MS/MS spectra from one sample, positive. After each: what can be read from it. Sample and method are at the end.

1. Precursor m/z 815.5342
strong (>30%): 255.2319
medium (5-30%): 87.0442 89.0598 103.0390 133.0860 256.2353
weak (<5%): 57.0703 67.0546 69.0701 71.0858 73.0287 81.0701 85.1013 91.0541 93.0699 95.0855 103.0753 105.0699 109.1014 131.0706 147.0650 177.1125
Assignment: Ion formula probably C40H79O16+. Confidence 0.65. It comes off at 443 s.
Peak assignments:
m/z 87.0442 C4H7O2+
m/z 89.0598 C4H9O2+
m/z 103.0390 C4H7O3+
m/z 255.2319 C16H31O2+

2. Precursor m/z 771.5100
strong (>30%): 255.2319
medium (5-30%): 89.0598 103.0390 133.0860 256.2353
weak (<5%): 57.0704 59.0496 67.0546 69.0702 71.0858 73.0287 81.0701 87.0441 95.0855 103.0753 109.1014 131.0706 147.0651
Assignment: Ion formula probably C38H75O15+. Confidence 0.60. It comes off at 443 s.
Ranked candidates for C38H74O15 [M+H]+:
CCCCCCCCCCCCCC(=O)OCCOCCOCCOCCOCCOCCOCCOCCOCCOCCOCCOCC(=O)O (in silico) (0.19)
not listed (0.81)
Peak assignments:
m/z 87.0441 C4H7O2+
m/z 89.0598 C4H9O2+
m/z 103.0390 C4H7O3+
m/z 255.2319 C16H31O2+

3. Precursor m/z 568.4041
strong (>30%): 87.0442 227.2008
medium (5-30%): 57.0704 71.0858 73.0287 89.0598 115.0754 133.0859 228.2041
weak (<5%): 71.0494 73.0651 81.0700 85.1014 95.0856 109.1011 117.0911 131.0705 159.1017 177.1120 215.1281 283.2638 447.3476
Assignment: Tentatively CCCCCCCCCCCC(=O)OCCOCCOCCOCCOCCOCCOCCC(=O)OC or a related isomer (C28H54O10, [M+NH4]+). Likely class: Fatty Acyls. Confidence 0.51. It comes off at 443 s.
Ranked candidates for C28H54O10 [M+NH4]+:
CCCCCCCCCCCC(=O)OCCOCCOCCOCCOCCOCCOCCC(=O)OC (0.41)
CCCCCCCCCCCC(=O)OCCOCCOCCOCCOCCOCCOCCOC(C)=O (0.26)
not listed (0.33)
Peak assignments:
m/z 57.0704 C4H9+
m/z 71.0858 C5H11+
m/z 73.0287 C3H5O2+
m/z 85.1014 C6H13+
m/z 87.0442 C4H7O2+
m/z 89.0598 C4H9O2+
m/z 115.0754 C6H11O2+
m/z 227.2008 C14H27O2+

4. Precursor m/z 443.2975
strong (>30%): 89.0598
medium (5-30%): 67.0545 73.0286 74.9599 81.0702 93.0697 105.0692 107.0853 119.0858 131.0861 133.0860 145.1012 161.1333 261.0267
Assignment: C22H44NaO7+; most likely C22H44O7 as [M+Na]+. No structure assigned. Another ion of the same compound would help confirm this. Confidence 0.72. It comes off at 444 s.
Peak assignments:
m/z 67.0545 C5H7+
m/z 73.0286 C3H5O2+
m/z 81.0702 C6H9+
m/z 89.0598 C4H9O2+
m/z 93.0697 C7H9+
m/z 105.0692 C8H9+
m/z 107.0853 C8H11+
m/z 119.0858 C9H11+
m/z 131.0861 C10H11+
m/z 145.1012 C11H13+
m/z 161.1333 C12H17+

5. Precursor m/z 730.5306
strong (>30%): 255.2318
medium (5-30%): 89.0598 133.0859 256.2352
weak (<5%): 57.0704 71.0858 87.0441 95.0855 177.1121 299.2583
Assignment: Likely CCCCCCCCCCCCCC(=O)OCCOCCOCCOCCOCCOCCOCCOCCOCCOCCOCCO or a close isomer (C36H72O13, [M+NH4]+). Likely class: Fatty Acyls. Confidence 0.74. It comes off at 445 s.
Ranked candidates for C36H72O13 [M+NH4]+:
CCCCCCCCCCCCCC(=O)OCCOCCOCCOCCOCCOCCOCCOCCOCCOCCOCCO (0.74)
not listed (0.26)
Peak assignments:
m/z 89.0598 C4H9O2+
m/z 255.2318 C16H31O2+

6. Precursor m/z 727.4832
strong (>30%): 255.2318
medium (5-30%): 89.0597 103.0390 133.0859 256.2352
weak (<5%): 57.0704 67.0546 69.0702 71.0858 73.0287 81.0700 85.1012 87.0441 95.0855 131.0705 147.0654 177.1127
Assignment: Ion formula probably C36H71O14+. Confidence 0.89. It comes off at 445 s.
Peak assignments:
m/z 87.0441 C4H7O2+
m/z 89.0597 C4H9O2+
m/z 103.0390 C4H7O3+
m/z 255.2318 C16H31O2+

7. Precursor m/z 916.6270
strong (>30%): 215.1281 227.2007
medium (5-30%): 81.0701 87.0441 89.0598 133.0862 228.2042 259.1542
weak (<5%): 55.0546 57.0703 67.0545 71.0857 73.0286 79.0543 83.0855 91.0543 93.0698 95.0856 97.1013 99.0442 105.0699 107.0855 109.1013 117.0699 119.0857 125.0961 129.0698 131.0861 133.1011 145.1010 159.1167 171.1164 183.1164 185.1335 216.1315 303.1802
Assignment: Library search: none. No formula scored well. Small ions: 89.0598 C4H9O2+, 87.0441 C4H7O2+, 81.0701 C6H9+. It comes off at 446 s.

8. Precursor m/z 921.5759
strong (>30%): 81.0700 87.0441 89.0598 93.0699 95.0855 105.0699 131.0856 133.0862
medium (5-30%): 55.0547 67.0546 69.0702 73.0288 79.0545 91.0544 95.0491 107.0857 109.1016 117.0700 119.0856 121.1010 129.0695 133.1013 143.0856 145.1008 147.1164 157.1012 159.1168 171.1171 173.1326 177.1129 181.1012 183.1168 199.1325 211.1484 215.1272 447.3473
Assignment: C45H86NaO17+; most likely C45H86O17 as [M+Na]+. No structure assigned. Another ion of the same compound would help confirm this. Confidence 0.71. It comes off at 447 s.
Peak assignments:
m/z 55.0547 C4H7+
m/z 67.0546 C5H7+
m/z 69.0702 C5H9+
m/z 73.0288 C3H5O2+
m/z 79.0545 C6H7+
m/z 81.0700 C6H9+
m/z 87.0441 C4H7O2+
m/z 89.0598 C4H9O2+
m/z 91.0544 C7H7+
m/z 93.0699 C7H9+
m/z 95.0491 C6H7O+
m/z 95.0855 C7H11+
m/z 105.0699 C8H9+
m/z 107.0857 C8H11+
m/z 109.1016 C8H13+
m/z 117.0700 C9H9+
m/z 119.0856 C9H11+
m/z 121.1010 C9H13+
m/z 129.0695 C10H9+
m/z 131.0856 C10H11+
m/z 143.0856 C11H11+
m/z 145.1008 C11H13+
m/z 147.1164 C11H15+
m/z 157.1012 C12H13+
m/z 159.1168 C12H15+
m/z 171.1171 C13H15+
m/z 173.1326 C13H17+
m/z 181.1012 C14H13+
m/z 183.1168 C14H15+
m/z 199.1325 C11H19O3+
m/z 211.1484 C16H19+
m/z 215.1272 C11H19O4+
m/z 447.3473 C28H47O4+

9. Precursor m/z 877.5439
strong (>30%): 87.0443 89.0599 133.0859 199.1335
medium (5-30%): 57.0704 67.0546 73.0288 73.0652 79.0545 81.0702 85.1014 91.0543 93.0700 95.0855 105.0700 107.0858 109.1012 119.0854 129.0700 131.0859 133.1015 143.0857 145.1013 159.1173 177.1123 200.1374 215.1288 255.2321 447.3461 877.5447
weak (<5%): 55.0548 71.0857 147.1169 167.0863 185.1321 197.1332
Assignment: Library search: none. No formula scored well. Small ions: 159.1173 C12H15+, 145.1013 C11H13+, 143.0857 C11H11+, 131.0859 C10H11+, 129.0700 C10H9+, 119.0854 C9H11+, 109.1012 C8H13+, 107.0858 C8H11+, 105.0700 C8H9+, 95.0855 C7H11+, 93.0700 C7H9+, 91.0543 C7H7+, 89.0599 C4H9O2+, 87.0443 C4H7O2+, 85.1014 C6H13+, 81.0702 C6H9+, 79.0545 C6H7+, 73.0652 C4H9O+, 73.0288 C3H5O2+, 67.0546 C5H7+, 57.0704 C4H9+. It comes off at 448 s.

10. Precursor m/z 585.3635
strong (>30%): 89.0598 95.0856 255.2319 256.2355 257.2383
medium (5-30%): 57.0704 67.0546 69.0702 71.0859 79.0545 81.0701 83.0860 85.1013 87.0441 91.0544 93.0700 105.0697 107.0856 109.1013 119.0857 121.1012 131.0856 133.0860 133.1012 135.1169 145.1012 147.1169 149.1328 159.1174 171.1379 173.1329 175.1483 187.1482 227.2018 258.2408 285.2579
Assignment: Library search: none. No formula scored well. Small ions: 173.1329 C13H17+, 171.1379 C10H19O2+, 159.1174 C12H15+, 149.1328 C11H17+, 147.1169 C11H15+, 145.1012 C11H13+, 135.1169 C10H15+, 131.0856 C10H11+, 121.1012 C9H13+, 119.0857 C9H11+, 109.1013 C8H13+, 107.0856 C8H11+, 105.0697 C8H9+, 95.0856 C7H11+, 93.0700 C7H9+, 91.0544 C7H7+, 89.0598 C4H9O2+, 87.0441 C4H7O2+, 85.1013 C6H13+, 83.0860 C6H11+, 81.0701 C6H9+, 79.0545 C6H7+, 71.0859 C5H11+, 69.0702 C5H9+, 67.0546 C5H7+, 57.0704 C4H9+. It comes off at 450 s.

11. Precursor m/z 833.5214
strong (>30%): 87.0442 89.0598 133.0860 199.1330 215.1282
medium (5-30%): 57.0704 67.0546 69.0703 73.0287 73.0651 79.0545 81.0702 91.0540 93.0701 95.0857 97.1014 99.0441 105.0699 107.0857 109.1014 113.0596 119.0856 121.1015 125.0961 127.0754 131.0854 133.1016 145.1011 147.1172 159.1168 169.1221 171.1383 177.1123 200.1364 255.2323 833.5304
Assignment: C41H78NaO15+; most likely C41H78O15 as [M+Na]+. No structure assigned. Another ion of the same compound would help confirm this. Confidence 0.81. It comes off at 450 s.
Peak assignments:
m/z 57.0704 C4H9+
m/z 67.0546 C5H7+
m/z 69.0703 C5H9+
m/z 73.0287 C3H5O2+
m/z 73.0651 C4H9O+
m/z 79.0545 C6H7+
m/z 81.0702 C6H9+
m/z 87.0442 C4H7O2+
m/z 89.0598 C4H9O2+
m/z 91.0540 C7H7+
m/z 93.0701 C7H9+
m/z 95.0857 C7H11+
m/z 97.1014 C7H13+
m/z 99.0441 C5H7O2+
m/z 105.0699 C8H9+
m/z 107.0857 C8H11+
m/z 109.1014 C8H13+
m/z 113.0596 C6H9O2+
m/z 119.0856 C9H11+
m/z 121.1015 C9H13+
m/z 125.0961 C8H13O+
m/z 127.0754 C7H11O2+
m/z 131.0854 C10H11+
m/z 145.1011 C11H13+
m/z 147.1172 C11H15+
m/z 159.1168 C12H15+
m/z 169.1221 C10H17O2+
m/z 171.1383 C10H19O2+
m/z 199.1330 C11H19O3+
m/z 215.1282 C11H19O4+
m/z 255.2323 C16H31O2+
m/z 833.5304 C41H78NaO15+ (precursor)

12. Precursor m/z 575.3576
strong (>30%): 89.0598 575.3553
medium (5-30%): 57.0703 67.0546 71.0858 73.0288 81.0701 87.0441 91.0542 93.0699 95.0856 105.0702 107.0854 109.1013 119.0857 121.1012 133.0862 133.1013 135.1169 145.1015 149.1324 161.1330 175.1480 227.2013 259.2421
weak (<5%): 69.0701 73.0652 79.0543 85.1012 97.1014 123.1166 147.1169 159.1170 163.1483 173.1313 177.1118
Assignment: Ion formula probably C33H51O8+. Confidence 0.84. It comes off at 451 s.
Peak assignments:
m/z 57.0703 C4H9+
m/z 67.0546 C5H7+
m/z 69.0701 C5H9+
m/z 71.0858 C5H11+
m/z 73.0288 C3H5O2+
m/z 73.0652 C4H9O+
m/z 79.0543 C6H7+
m/z 81.0701 C6H9+
m/z 85.1012 C6H13+
m/z 87.0441 C4H7O2+
m/z 91.0542 C7H7+
m/z 93.0699 C7H9+
m/z 95.0856 C7H11+
m/z 97.1014 C7H13+
m/z 105.0702 C8H9+
m/z 107.0854 C8H11+
m/z 109.1013 C8H13+
m/z 119.0857 C9H11+
m/z 121.1012 C9H13+
m/z 123.1166 C9H15+
m/z 135.1169 C10H15+
m/z 145.1015 C11H13+
m/z 147.1169 C11H15+
m/z 149.1324 C11H17+
m/z 159.1170 C12H15+
m/z 161.1330 C12H17+
m/z 163.1483 C12H19+
m/z 175.1480 C13H19+
m/z 227.2013 C14H27O2+
m/z 259.2421 C19H31+
m/z 575.3553 C33H51O8+ (precursor)

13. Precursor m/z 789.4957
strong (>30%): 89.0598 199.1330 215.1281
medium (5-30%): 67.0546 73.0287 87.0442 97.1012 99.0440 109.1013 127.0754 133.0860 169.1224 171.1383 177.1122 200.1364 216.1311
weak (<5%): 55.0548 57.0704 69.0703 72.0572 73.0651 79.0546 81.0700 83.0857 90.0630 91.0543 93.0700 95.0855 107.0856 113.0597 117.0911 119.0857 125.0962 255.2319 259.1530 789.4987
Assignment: C39H74NaO14+; most likely C39H74O14 as [M+Na]+. No structure assigned. Another ion of the same compound would help confirm this. Confidence 0.80. It comes off at 452 s.
Peak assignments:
m/z 55.0548 C4H7+
m/z 67.0546 C5H7+
m/z 73.0287 C3H5O2+
m/z 87.0442 C4H7O2+
m/z 89.0598 C4H9O2+
m/z 97.1012 C7H13+
m/z 99.0440 C5H7O2+
m/z 109.1013 C8H13+
m/z 113.0597 C6H9O2+
m/z 125.0962 C8H13O+
m/z 127.0754 C7H11O2+
m/z 169.1224 C10H17O2+
m/z 171.1383 C10H19O2+
m/z 199.1330 C11H19O3+
m/z 215.1281 C11H19O4+
m/z 789.4987 C39H74NaO14+ (precursor)

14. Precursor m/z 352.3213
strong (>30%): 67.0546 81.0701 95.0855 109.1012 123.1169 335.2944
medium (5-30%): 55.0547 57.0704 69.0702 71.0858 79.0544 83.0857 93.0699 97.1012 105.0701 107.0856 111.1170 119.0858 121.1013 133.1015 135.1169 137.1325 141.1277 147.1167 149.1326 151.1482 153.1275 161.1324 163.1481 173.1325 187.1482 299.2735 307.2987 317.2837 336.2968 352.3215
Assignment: Tentatively the lipid FA 22:3 (C22H38O2, [M+NH4]+). Confidence 0.54. It comes off at 452 s.
Peak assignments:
m/z 55.0547 C4H7+
m/z 57.0704 C4H9+
m/z 67.0546 C5H7+
m/z 69.0702 C5H9+
m/z 71.0858 C5H11+
m/z 79.0544 C6H7+
m/z 81.0701 C6H9+
m/z 83.0857 C6H11+
m/z 93.0699 C7H9+
m/z 95.0855 C7H11+
m/z 97.1012 C7H13+
m/z 105.0701 C8H9+
m/z 107.0856 C8H11+
m/z 109.1012 C8H13+
m/z 111.1170 C8H15+
m/z 119.0858 C9H11+
m/z 121.1013 C9H13+
m/z 123.1169 C9H15+
m/z 135.1169 C10H15+
m/z 137.1325 C10H17+
m/z 141.1277 C9H17O+
m/z 147.1167 C11H15+
m/z 149.1326 C11H17+
m/z 151.1482 C11H19+
m/z 153.1275 C10H17O+ loss of C12H25NO
m/z 161.1324 C12H17+ loss of C10H25NO2
m/z 163.1481 C12H19+ loss of C10H23NO2
m/z 173.1325 C13H17+ loss of C9H25NO2
m/z 187.1482 C14H19+ loss of C8H23NO2
m/z 299.2735 C22H35+ loss of 2 H2O + NH3
m/z 307.2987 C21H39O+ loss of CH3NO
m/z 317.2837 C22H37O+ loss of H2O + NH3
m/z 335.2944 C22H39O2+ loss of NH3
m/z 352.3215 C22H42NO2+ (precursor)

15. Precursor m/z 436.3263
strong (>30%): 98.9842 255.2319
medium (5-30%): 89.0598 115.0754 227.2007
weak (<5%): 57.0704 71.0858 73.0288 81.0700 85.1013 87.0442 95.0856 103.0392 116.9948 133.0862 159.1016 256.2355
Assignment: C22H46NO7+; most likely C22H42O7 as [M+NH4]+. No structure assigned. Much of the strong signal is not assigned to this ion. It comes off at 452 s.

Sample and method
Organism: Homo sapiens
Instrument: Q Exactive
This injection: swab type: S1; material: feces; extract: 90% ethanol; method: C18 RP-UHPLC Q Exactive positive
Dataset: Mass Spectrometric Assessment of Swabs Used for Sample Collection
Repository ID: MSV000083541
